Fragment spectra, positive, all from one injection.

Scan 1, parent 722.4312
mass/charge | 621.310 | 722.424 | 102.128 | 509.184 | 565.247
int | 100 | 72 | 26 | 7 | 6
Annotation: By mass alone: 102.128 C6H16N+. Tentative formulas, best first: C35H64NO14+, score 0.22. It comes off at 4.7 min.

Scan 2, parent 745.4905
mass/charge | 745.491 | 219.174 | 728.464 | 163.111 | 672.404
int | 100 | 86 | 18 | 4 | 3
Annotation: [M+NH4]+ of C44H61N3O6; best candidate, uncertain: CC(C)(C)c1cc(Cn2c(=O)n(Cc3cc(C(C)(C)C)c(O)c(C(C)(C)C)c3)c(=O)n(Cc3cc(C(C)(C)C)c(O)c(C(C)(C)C)c3)c2=O)ccc1O. It comes off at 4.2 min.
Annotated peaks: 163.111 C11H15O+ | 219.174 C15H23O+ | 728.464 C44H62N3O6+ | 745.491 C44H65N4O6+ precursor
Ranked candidates for C44H61N3O6 [M+NH4]+: 0.67 CC(C)(C)c1cc(Cn2c(=O)n(Cc3cc(C(C)(C)C)c(O)c(C(C)(C)C)c3)c(=O)n(Cc3cc(C(C)(C)C)c(O)c(C(C)(C)C)c3)c2=O)ccc1O | 0.33 not listed

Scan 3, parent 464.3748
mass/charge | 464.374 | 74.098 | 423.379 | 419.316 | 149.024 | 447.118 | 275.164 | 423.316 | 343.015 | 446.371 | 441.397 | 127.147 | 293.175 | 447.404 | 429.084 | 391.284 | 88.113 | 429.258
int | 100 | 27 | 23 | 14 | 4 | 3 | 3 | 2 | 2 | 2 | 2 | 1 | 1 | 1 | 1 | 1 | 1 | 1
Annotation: Ion formula probably C28H50NO4+. It comes off at 5.0 min.

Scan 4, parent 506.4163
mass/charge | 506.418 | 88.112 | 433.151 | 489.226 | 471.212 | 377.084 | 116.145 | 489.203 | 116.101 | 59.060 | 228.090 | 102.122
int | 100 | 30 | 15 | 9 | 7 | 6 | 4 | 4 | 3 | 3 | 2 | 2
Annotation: By mass alone: 88.112 C5H14N+, 59.060 C2H7N2+. It comes off at 4.5 min.

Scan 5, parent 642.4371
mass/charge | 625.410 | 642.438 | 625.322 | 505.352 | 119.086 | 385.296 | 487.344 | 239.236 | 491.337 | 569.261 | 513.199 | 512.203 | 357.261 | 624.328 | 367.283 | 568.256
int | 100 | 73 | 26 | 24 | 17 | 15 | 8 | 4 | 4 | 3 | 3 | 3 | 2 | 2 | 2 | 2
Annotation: Mass differences fit NH3 to 625.410. Tentative formulas, best first: C38H60NO7+, score 0.60. Top candidate: [M+NH4]+ of C38H56O7. If C38H60NO7+: main product ions: 625.410 C38H57O7+, 505.352 C30H49O6+, 491.337 C29H47O6+, 487.344 C30H47O5+, 385.296 C22H41O5+, 239.236 C16H31O+, 119.086 C9H11+. It comes off at 4.6 min.

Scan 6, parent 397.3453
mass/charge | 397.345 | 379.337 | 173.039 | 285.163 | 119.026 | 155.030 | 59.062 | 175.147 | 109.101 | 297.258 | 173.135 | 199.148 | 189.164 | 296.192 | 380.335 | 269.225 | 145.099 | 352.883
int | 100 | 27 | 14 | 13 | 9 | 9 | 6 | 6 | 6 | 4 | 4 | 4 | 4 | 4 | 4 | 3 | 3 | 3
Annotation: Composition C28H45O+; not identified further. It comes off at 4.3 min.

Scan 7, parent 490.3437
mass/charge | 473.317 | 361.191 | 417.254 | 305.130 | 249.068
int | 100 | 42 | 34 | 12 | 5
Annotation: Ion formula probably C29H49NO3P+. Class: Benzene and substituted derivatives. It comes off at 4.7 min.
Annotated peaks: 305.130 C17H22O3P+ | 361.191 C21H30O3P+ | 417.254 C25H38O3P+ | 473.317 C29H46O3P+
Ranked candidates for C29H45O3P [M+NH4]+: 0.30 bis(2,4-ditert-butylphenyl) methyl phosphite, COP(Oc1ccc(C(C)(C)C)cc1C(C)(C)C)Oc1ccc(C(C)(C)C)cc1C(C)(C)C | 0.11 CC(C)(C)c1ccc(OP(C)(=O)Oc2ccc(C(C)(C)C)cc2C(C)(C)C)c(C(C)(C)C)c1 | 0.59 not listed

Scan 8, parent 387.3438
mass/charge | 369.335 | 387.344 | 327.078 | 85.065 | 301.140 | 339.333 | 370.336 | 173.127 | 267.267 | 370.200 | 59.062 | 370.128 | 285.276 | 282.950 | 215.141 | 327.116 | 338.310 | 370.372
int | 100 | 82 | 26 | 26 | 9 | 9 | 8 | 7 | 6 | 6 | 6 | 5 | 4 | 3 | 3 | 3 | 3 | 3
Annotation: Ion C23H47O4+, likely [M+H]+ of C23H46O4; structure open. This scan alone may not settle the call. It comes off at 4.0 min.
Annotated peaks: 85.065 C5H9O+ | 267.267 C18H35O+ | 369.335 C23H45O3+ | 387.344 C23H47O4+ precursor

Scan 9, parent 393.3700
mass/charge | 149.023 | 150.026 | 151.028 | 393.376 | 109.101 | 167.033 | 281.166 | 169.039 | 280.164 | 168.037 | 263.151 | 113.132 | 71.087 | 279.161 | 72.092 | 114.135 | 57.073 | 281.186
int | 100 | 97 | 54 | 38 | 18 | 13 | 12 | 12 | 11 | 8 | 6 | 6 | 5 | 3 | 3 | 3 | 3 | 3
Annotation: By mass alone: 113.132 C8H17+, 109.101 C8H13+. It comes off at 4.6 min.

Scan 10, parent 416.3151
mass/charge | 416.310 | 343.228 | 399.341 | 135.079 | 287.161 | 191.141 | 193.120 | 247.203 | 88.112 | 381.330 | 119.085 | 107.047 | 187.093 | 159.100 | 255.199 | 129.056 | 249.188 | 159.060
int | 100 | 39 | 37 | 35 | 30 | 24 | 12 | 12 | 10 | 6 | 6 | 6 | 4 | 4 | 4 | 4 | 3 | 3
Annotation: By mass alone: 119.085 C9H11+, 88.112 C5H14N+. It comes off at 4.4 min.

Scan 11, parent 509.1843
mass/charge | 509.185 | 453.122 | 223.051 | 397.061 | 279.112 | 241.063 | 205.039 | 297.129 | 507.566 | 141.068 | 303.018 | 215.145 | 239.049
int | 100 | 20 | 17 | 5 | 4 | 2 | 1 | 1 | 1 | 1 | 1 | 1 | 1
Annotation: Reads as metal adduct ion. It comes off at 4.7 min.

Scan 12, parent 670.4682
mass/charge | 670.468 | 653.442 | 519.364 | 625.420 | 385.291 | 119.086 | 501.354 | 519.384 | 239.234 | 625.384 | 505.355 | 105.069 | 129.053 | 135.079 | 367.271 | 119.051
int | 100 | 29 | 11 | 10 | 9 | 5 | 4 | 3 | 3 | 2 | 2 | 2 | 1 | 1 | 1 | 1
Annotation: Ion formula probably C40H64NO7+. It comes off at 5.0 min.
Annotated peaks: 105.069 C8H9+ | 119.086 C9H11+ | 385.291 C22H41O5+ | 501.354 C31H49O5+ | 519.364 C31H51O6+ | 519.384 C35H51O3+ | 653.442 C40H61O7+ | 670.468 C40H64NO7+ precursor

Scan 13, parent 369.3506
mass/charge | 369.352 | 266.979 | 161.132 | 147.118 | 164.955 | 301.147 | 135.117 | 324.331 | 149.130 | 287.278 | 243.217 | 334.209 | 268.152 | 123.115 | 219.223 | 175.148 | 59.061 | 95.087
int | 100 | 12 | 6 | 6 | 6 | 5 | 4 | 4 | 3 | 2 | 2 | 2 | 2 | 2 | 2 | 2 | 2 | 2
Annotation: Ion formula probably C27H45+. It comes off at 4.1 min.

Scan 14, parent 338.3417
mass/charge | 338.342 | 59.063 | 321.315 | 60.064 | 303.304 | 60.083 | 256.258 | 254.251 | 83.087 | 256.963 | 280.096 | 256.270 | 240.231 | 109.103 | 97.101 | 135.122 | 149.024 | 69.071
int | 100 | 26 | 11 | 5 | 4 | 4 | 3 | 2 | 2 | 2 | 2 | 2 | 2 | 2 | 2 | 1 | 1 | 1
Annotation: Composition C22H44NO+; not identified further. This scan alone may not settle the call. It comes off at 4.1 min.

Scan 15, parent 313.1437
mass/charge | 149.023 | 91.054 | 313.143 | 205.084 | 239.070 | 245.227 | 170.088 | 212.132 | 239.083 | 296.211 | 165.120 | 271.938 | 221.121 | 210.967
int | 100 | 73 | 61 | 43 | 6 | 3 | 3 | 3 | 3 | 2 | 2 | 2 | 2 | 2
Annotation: Likely Benzyl butyl phthalate, CCCCOC(=O)c1ccccc1C(=O)OCc1ccccc1 or a close isomer (C19H20O4, [M+H]+). It comes off at 5.1 min.
Annotated peaks: 91.054 C7H7+ | 149.023 C8H5O3+ | 205.084 C12H13O3+ | 239.070 C15H11O3+ | 313.143 C19H21O4+ precursor
Ranked candidates for C19H20O4 [M+H]+: 0.71 Benzyl butyl phthalate, CCCCOC(=O)c1ccccc1C(=O)OCc1ccccc1 | 0.29 not listed

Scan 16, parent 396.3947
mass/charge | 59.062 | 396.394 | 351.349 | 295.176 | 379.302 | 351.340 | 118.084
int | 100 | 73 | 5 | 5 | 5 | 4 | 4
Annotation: Ion formula probably C24H50N3O+. This ion alone may not settle the call. Some main peaks are unassigned, so the spectrum may be mixed. It comes off at 4.5 min.

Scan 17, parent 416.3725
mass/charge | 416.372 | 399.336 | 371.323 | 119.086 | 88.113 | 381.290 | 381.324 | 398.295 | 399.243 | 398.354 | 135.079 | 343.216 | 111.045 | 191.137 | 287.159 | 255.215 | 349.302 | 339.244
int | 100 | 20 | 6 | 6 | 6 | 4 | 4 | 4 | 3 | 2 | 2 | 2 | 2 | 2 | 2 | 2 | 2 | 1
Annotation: Ion formula probably C24H50NO4+. This scan alone may not settle the call. It comes off at 4.2 min.

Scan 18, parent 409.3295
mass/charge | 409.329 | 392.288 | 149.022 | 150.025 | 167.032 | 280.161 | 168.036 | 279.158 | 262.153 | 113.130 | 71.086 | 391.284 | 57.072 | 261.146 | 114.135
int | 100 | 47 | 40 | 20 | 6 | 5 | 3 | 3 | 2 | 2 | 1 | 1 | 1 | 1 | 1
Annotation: Ion formula probably C23H46NaO4+. This ion alone may not settle the call. It comes off at 4.1 min.

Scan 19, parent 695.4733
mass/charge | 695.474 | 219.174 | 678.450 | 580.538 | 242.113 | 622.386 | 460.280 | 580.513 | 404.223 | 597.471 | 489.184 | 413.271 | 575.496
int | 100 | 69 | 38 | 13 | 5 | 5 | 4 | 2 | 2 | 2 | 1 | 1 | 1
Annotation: Ion formula probably C40H63N4O6+. It comes off at 4.1 min.
Annotated peaks: 219.174 C15H23O+ | 242.113 C10H16N3O4+ | 460.280 C25H38N3O5+ | 622.386 C36H52N3O6+ | 678.450 C40H60N3O6+ | 695.474 C40H63N4O6+ precursor

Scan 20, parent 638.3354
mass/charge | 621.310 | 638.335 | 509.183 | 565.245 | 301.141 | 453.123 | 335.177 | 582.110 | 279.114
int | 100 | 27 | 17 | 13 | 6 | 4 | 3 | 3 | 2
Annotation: Ion formula probably C33H54NO7P2+. It comes off at 4.5 min.
Annotated peaks: 453.123 C21H27O7P2+ | 509.183 C25H35O7P2+ | 565.245 C29H43O7P2+ | 621.310 C33H51O7P2+ | 638.335 C33H54NO7P2+ precursor
Ranked candidates for C33H50O7P2 [M+NH4]+: 0.39 CC(C)(C)c1ccc(OP2OCC3(CO2)COP(=O)(Oc2ccc(C(C)(C)C)cc2C(C)(C)C)OC3)c(C(C)(C)C)c1 | 0.61 not listed

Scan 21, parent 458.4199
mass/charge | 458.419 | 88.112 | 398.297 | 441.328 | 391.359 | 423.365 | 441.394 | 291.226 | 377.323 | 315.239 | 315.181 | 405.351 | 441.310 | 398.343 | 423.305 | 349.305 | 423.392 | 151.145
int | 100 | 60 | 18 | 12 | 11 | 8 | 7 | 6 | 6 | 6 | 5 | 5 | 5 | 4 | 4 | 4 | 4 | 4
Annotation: Mass differences fit NH3 to 441.394. By mass alone: 88.112 C5H14N+. Tentative formulas, best first: C27H56NO4+, score 0.50. It comes off at 4.3 min.

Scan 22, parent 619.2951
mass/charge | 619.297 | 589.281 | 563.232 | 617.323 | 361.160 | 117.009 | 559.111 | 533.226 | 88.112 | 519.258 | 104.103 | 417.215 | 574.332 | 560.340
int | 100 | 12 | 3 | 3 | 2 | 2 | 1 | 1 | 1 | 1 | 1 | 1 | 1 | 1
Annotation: Mass differences fit CH2O to 589.281, C4H8 to 563.232. By mass alone: 88.112 C5H14N+. It comes off at 4.4 min.

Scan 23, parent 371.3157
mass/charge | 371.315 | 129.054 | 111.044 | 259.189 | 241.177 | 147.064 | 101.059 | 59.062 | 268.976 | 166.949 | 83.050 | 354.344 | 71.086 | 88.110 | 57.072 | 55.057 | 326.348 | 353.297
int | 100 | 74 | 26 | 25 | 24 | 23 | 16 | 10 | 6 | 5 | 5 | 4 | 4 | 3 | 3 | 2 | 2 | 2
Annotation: [M+H]+ of C22H42O4; best candidate, uncertain: Di(2-ethylhexyl) adipate, CCCCC(CC)COC(=O)CCCCC(=O)OCC(CC)CCCC. Class: Fatty Acyls. It comes off at 4.2 min.
Annotated peaks: 71.086 C5H11+ | 101.059 C5H9O2+ | 111.044 C6H7O2+ | 129.054 C6H9O3+ | 147.064 C6H11O4+ | 259.189 C14H27O4+ | 371.315 C22H43O4+ precursor
Ranked candidates for C22H42O4 [M+H]+: 0.57 Di(2-ethylhexyl) adipate, CCCCC(CC)COC(=O)CCCCC(=O)OCC(CC)CCCC | 0.12 Dioctyl adipate, CCCCCCCCOC(=O)CCCCC(=O)OCCCCCCCC | 0.04 bis(6-methylheptyl) hexanedioate, CC(C)CCCCCOC(=O)CCCCC(=O)OCCCCCC(C)C | 0.27 not listed

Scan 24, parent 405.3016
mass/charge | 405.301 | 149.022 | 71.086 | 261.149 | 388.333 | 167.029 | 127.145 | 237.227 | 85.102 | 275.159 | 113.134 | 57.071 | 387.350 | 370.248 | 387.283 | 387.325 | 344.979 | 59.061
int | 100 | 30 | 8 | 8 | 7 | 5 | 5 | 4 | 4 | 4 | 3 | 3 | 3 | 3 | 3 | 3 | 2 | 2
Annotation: Ion C25H41O4+, likely [M+H]+ of C25H40O4; structure open. This scan alone may not settle the call. It comes off at 4.3 min.
Annotated peaks: 71.086 C5H11+ | 85.102 C6H13+ | 149.022 C8H5O3+ | 261.149 C16H21O3+ | 405.301 C25H41O4+ precursor
Ranked candidates for C25H40O4 [M+H]+: 0.07 2-O-(6-methylheptyl) 1-O-nonyl benzene-1,2-dicarboxylate, CCCCCCCCCOC(=O)c1ccccc1C(=O)OCCCCCC(C)C | 0.06 CC(C)CCCCCCOC(=O)c1ccccc1C(=O)OCCCCCC(C)C | 0.03 2-O-nonyl 1-O-octyl benzene-1,2-dicarboxylate, CCCCCCCCCOC(=O)c1ccccc1C(=O)OCCCCCCCC | 0.03 2-(14-methylhexadecoxycarbonyl)benzoic acid, CCC(C)CCCCCCCCCCCCCOC(=O)c1ccccc1C(=O)O | 0.81 not listed

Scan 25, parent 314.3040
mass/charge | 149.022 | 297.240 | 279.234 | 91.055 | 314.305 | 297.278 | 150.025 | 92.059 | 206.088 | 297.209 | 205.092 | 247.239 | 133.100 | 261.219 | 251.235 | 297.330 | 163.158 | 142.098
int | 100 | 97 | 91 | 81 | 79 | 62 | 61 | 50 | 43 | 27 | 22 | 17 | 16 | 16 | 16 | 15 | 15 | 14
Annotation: Composition C19H40NO2+; not identified further. It comes off at 4.9 min.

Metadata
Organism: Mus musculus
Strain: C57BL/6
Material: sciatic nerve
Treatment: high-fat diet
Time: 24 weeks of age
Project: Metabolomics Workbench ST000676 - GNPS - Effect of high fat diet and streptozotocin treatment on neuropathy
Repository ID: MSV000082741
